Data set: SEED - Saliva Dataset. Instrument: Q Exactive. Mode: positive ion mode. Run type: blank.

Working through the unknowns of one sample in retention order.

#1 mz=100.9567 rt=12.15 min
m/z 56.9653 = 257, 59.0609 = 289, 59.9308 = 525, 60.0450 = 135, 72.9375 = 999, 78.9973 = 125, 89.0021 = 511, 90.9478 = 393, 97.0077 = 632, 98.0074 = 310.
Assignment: Likely inorganic or metal-containing ion. This scan alone may not settle the call. (p = 0.78)

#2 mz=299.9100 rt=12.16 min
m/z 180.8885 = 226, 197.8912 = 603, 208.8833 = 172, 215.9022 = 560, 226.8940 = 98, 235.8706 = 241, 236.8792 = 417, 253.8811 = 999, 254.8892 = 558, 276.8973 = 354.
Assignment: Likely inorganic or metal-containing ion. (p = 0.80)

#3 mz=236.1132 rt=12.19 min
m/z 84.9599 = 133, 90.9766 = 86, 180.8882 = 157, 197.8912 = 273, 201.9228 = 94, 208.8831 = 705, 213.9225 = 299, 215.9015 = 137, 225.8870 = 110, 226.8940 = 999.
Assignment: Likely inorganic or metal-containing ion. (p = 0.80)
